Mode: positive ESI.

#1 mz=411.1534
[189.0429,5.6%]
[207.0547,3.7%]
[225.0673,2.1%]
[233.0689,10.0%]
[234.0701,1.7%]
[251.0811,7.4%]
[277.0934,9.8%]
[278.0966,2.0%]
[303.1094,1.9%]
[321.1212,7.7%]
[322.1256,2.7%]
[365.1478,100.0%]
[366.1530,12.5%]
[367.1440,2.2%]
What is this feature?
Ranked ion formulas (unconfirmed): C14H27N4O8S+ (score 0.15, explains 100%). Neutral losses: CH2O2 to 365.1478. RT 138 s.

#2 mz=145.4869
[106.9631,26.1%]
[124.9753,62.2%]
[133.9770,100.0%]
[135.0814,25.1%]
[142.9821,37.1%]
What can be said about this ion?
Reads as inorganic or metal-containing ion. This scan alone may not settle the call. Confidence 0.72. RT 139 s.

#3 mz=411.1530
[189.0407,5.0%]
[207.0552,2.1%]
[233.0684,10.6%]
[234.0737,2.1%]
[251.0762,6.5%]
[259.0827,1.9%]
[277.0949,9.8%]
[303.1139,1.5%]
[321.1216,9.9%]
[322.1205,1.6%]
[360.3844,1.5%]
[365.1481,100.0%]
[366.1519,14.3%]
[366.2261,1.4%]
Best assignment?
Ranked ion formulas (unconfirmed): C17H23N4O8+ (score 0.15, explains 88%). Neutral losses: CH2O2 to 365.1481. RT 140 s.

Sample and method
Source: Homo sapiens
Mass spectrometer: maXis
Preparation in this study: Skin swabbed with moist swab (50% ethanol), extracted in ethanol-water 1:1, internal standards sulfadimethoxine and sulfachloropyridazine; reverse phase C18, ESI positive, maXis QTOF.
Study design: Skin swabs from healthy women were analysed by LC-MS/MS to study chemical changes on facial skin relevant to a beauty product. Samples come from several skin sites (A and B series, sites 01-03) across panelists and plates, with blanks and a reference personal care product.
Extract: ethanol-water 1:1
Clinical group: healthy
Method: C18 reverse phase, ESI positive, maXis
Material: facial skin swab
Study: Shiseido skin samples
Repository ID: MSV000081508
